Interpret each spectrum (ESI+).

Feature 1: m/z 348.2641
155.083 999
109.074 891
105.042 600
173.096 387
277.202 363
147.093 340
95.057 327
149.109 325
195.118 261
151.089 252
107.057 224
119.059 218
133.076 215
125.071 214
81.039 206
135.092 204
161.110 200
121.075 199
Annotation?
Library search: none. No confident formula. By mass alone: 135.092 C8H11N2+, 133.076 C8H9N2+. It comes off at 3.8 min.

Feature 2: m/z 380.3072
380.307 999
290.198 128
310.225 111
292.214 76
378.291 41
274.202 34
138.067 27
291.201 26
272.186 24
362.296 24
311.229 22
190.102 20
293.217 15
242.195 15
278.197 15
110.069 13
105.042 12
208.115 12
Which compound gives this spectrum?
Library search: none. No confident formula. Mass differences fit H2O to 362.296. It comes off at 3.9 min.

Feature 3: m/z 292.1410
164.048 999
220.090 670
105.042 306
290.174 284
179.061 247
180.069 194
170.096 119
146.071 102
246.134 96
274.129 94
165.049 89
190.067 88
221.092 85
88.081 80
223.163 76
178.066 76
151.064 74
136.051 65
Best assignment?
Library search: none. No confident formula. By mass alone: 170.096 C12H12N+, 146.071 C8H8N3+. It comes off at 3.9 min.

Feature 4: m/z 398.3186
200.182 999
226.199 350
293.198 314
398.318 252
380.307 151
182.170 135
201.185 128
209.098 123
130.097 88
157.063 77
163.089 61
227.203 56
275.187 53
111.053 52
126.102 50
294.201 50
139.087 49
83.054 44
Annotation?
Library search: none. No confident formula. Mass differences fit H2O to 380.307. By mass alone: 130.097 C5H12N3O+, 126.102 C6H12N3+. It comes off at 4.0 min.

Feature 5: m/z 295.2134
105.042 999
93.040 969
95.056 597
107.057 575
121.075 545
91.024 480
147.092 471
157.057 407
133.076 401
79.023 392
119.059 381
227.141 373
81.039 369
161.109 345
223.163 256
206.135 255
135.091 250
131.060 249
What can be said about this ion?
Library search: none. No confident formula. By mass alone: 135.091 C8H11N2+, 133.076 C8H9N2+, 131.060 C8H7N2+. It comes off at 4.0 min.

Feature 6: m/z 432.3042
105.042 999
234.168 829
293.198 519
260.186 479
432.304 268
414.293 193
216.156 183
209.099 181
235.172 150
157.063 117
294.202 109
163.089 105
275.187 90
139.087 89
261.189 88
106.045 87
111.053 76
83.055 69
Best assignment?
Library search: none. No confident formula. Mass differences fit H2O to 414.293. By mass alone: 139.087 C7H11N2O+. It comes off at 4.0 min.

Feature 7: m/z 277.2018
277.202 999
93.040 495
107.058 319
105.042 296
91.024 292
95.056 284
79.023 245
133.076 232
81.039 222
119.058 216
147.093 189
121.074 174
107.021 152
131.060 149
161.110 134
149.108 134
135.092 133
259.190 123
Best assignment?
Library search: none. No confident formula. Mass differences fit H2O to 259.190. By mass alone: 135.092 C8H11N2+, 133.076 C8H9N2+, 131.060 C8H7N2+. It comes off at 4.1 min.

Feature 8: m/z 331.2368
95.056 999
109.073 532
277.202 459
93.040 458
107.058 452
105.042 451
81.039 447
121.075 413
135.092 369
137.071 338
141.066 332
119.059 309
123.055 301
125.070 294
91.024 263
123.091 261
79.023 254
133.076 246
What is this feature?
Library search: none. No confident formula. By mass alone: 137.071 C7H9N2O+, 135.092 C8H11N2+, 133.076 C8H9N2+, 123.091 C7H11N2+. It comes off at 4.2 min.

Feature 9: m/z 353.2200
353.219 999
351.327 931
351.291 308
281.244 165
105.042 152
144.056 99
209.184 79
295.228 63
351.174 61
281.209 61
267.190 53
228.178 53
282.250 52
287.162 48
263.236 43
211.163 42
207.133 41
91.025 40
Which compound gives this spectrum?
Ion formula probably C20H30N2NaO2+. A better scan would help confirm this. Some main peaks are unassigned, so the spectrum may be mixed. It comes off at 4.2 min.

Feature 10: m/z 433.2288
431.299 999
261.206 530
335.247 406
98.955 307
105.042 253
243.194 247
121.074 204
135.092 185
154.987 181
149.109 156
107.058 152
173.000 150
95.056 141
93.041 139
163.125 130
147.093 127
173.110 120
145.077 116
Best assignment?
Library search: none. No confident formula. By mass alone: 135.092 C8H11N2+. It comes off at 4.3 min.

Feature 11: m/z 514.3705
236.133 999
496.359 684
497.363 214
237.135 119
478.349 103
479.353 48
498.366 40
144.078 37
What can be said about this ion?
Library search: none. No confident formula. Mass differences fit H2O to 496.359, 2 H2O to 478.349. It comes off at 4.3 min.

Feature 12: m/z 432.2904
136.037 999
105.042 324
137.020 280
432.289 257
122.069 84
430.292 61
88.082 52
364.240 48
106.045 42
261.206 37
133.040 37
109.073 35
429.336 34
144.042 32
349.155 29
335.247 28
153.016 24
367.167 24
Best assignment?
Ion formula probably C29H38NO2+. A better scan would help confirm this. Some main peaks are unassigned, so the spectrum may be mixed. It comes off at 4.4 min.

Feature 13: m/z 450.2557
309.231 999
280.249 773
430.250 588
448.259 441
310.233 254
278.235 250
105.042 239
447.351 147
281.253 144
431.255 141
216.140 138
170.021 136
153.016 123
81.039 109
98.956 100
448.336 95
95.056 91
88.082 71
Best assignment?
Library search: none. No confident formula. It comes off at 4.5 min.

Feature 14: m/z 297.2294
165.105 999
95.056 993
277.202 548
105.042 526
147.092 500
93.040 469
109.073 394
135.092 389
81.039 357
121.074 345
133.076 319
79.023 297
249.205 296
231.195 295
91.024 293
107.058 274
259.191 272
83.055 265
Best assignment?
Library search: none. No confident formula. By mass alone: 135.092 C8H11N2+, 133.076 C8H9N2+. It comes off at 4.6 min.

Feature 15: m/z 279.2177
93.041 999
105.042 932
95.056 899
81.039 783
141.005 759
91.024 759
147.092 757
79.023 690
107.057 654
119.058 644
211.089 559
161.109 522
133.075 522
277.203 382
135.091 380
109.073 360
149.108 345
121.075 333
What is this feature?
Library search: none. No confident formula. By mass alone: 135.091 C8H11N2+, 133.075 C8H9N2+. It comes off at 4.6 min.

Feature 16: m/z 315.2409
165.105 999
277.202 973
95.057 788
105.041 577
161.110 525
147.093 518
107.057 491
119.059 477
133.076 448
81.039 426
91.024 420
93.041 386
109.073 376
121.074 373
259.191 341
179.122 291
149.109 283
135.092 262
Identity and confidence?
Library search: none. No confident formula. By mass alone: 135.092 C8H11N2+, 133.076 C8H9N2+. It comes off at 4.6 min.

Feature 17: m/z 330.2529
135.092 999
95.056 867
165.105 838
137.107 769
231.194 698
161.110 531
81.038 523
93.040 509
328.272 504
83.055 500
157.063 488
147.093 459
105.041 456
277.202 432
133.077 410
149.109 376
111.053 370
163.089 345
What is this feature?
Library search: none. No confident formula. By mass alone: 137.107 C8H13N2+, 135.092 C8H11N2+. It comes off at 4.6 min.

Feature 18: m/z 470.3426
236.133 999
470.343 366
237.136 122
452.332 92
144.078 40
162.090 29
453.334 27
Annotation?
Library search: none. Ranked ion formulas (unconfirmed): C25H48N3O3S+ 0.21. It comes off at 4.7 min.

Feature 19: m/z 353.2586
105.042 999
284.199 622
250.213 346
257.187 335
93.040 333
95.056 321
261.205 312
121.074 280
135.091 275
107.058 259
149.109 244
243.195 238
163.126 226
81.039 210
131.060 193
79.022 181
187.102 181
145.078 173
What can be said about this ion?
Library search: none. No confident formula. By mass alone: 135.091 C8H11N2+, 131.060 C8H7N2+. It comes off at 4.8 min.

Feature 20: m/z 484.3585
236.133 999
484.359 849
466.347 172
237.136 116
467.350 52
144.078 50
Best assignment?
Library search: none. Ranked ion formulas (unconfirmed): C26H50N3O3S+ 0.12. Mass differences fit H2O to 466.347. It comes off at 4.9 min.

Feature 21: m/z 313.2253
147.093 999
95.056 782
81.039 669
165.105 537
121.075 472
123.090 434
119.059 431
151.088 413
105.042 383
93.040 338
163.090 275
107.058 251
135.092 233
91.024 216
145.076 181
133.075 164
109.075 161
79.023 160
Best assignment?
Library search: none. No confident formula. By mass alone: 133.075 C8H9N2+. It comes off at 4.9 min.

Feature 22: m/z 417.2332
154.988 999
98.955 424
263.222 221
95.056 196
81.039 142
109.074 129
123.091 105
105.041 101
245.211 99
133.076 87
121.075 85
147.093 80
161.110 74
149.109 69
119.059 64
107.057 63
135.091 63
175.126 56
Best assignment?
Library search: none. No confident formula. By mass alone: 135.091 C8H11N2+, 133.076 C8H9N2+. It comes off at 5.0 min.

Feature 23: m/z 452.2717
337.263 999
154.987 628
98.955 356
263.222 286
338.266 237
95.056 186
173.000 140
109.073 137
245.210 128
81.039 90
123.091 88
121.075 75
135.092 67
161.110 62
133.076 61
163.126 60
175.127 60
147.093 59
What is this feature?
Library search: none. No confident formula. By mass alone: 135.092 C8H11N2+, 133.076 C8H9N2+, 123.091 C7H11N2+. It comes off at 5.0 min.

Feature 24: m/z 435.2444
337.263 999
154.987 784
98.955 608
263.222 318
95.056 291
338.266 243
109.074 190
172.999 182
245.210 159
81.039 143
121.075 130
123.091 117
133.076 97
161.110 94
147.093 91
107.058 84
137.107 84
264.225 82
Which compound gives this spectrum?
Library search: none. No confident formula. By mass alone: 137.107 C8H13N2+, 133.076 C8H9N2+. It comes off at 5.1 min.

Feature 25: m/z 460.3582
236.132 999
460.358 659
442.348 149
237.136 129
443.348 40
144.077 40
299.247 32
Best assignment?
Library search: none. Ranked ion formulas (unconfirmed): C25H51NO4P+ 0.41. Mass differences fit H2O to 442.348. It comes off at 5.1 min.

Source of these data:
Species: Xerocomus spadiceus
Mass spectrometer: impact HD
This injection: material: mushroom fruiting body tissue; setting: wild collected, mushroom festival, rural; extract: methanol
Project: Mount Pisgah Mushrooms 2019 Samples
